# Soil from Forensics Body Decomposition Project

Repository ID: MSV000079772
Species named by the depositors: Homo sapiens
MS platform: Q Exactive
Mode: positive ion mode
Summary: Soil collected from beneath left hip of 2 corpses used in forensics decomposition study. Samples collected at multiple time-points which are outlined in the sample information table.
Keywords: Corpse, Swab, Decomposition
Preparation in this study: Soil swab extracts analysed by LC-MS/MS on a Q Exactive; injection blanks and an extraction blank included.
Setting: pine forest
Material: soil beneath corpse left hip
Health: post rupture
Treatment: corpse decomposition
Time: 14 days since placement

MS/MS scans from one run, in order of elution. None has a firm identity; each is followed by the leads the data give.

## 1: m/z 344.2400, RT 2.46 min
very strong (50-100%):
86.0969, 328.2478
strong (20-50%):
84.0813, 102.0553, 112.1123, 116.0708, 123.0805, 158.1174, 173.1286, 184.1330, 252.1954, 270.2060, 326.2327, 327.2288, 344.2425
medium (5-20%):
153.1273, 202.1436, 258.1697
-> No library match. Formula: undetermined. Fragments with one fitting formula: 123.0805 C8H11O+, 116.0708 C5H10NO2+, 112.1123 C7H14N+, 102.0553 C4H8NO2+, 86.0969 C5H12N+, 84.0813 C5H10N+. Often a marker: 86.0969 (leucine or isoleucine immonium), 84.0813 (lysine or pipecolate immonium); isomers are possible.

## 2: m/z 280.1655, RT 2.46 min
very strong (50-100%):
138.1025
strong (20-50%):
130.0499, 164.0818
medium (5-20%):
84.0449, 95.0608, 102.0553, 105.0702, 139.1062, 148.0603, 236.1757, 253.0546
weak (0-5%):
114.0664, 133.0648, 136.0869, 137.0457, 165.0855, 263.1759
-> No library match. Tentative formulas, best first: C14H22N3O3+ 0.41. Fragments with one fitting formula: 138.1025 C7H12N3+, 130.0499 C5H8NO3+, 105.0702 C8H9+, 102.0553 C4H8NO2+, 95.0608 C5H7N2+, 84.0449 C4H6NO+.

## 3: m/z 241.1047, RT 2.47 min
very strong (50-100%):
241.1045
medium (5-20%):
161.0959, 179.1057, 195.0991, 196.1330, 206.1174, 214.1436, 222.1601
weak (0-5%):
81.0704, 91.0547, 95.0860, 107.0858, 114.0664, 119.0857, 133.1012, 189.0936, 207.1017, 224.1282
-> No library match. Formula: undetermined. Neutral losses: CH2O2 to 195.0991. Fragments with one fitting formula: 114.0664 C4H8N3O+, 95.0860 C7H11+, 91.0547 C7H7+, 81.0704 C6H9+. Often a marker: 91.0547 (benzyl or tropylium); isomers are possible.

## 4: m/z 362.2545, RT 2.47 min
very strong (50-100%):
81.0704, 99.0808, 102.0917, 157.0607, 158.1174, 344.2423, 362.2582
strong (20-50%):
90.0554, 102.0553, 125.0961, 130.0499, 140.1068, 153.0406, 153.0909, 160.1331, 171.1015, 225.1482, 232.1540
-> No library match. Formula: undetermined. Fragments with one fitting formula: 157.0607 C6H9N2O3+, 130.0499 C5H8NO3+, 102.0917 C5H12NO+, 102.0553 C4H8NO2+, 99.0808 C6H11O+, 90.0554 C3H8NO2+, 81.0704 C6H9+.

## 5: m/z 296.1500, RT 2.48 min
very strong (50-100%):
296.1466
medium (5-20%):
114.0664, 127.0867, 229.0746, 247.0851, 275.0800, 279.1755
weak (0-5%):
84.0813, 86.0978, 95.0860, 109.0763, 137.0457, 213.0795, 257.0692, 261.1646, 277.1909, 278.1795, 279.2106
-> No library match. Formula: undetermined. Fragments with one fitting formula: 127.0867 C6H11N2O+, 114.0664 C4H8N3O+, 109.0763 C6H9N2+, 95.0860 C7H11+, 84.0813 C5H10N+. Often a marker: 84.0813 (lysine or pipecolate immonium); isomers are possible.

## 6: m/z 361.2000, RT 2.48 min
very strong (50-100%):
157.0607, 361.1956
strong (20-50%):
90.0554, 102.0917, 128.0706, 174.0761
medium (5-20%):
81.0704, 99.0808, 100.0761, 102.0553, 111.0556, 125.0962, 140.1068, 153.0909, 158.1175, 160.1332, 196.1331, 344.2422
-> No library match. Formula: undetermined. Fragments with one fitting formula: 160.1332 C8H18NO2+, 157.0607 C6H9N2O3+, 128.0706 C6H10NO2+, 111.0556 C5H7N2O+, 102.0917 C5H12NO+, 102.0553 C4H8NO2+, 100.0761 C5H10NO+, 99.0808 C6H11O+, 90.0554 C3H8NO2+, 81.0704 C6H9+.

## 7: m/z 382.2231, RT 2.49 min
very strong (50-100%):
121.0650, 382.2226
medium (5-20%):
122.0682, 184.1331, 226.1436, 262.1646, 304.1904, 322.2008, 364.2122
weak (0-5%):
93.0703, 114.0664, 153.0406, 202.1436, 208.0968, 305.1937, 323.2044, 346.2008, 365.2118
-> Tentative composition C20H32NO6+. Estimated probability 0.65.
Assigned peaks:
m/z 382.2226 C20H32NO6+ (precursor)
m/z 364.2122 C20H30NO5+ loss of H2O
m/z 346.2008 C20H28NO4+ loss of 2 H2O
m/z 322.2008 C18H28NO4+ loss of C2H4O2
m/z 304.1904 C18H26NO3+ loss of C2H6O3
m/z 262.1646 C12H24NO5+
m/z 226.1436 C12H20NO3+
m/z 202.1436 C10H20NO3+
m/z 184.1331 C10H18NO2+
m/z 121.0650 C8H9O+

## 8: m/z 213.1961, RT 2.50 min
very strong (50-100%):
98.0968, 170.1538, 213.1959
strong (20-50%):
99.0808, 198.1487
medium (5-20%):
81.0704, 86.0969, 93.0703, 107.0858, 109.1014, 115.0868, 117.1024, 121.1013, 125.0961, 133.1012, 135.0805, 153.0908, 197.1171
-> Likely formula C12H24N2O ([M+H]+, ion C12H25N2O+). Estimated probability 0.76.
Assigned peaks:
m/z 213.1959 C12H25N2O+ (precursor)
m/z 170.1538 C10H20NO+ loss of C2H5N
m/z 117.1024 C5H13N2O+ loss of C7H12
m/z 115.0868 C5H11N2O+ loss of C7H14
m/z 109.1014 C8H13+
m/z 107.0858 C8H11+
m/z 99.0808 C6H11O+
m/z 98.0968 C6H12N+
m/z 93.0703 C7H9+
m/z 86.0969 C5H12N+
m/z 81.0704 C6H9+
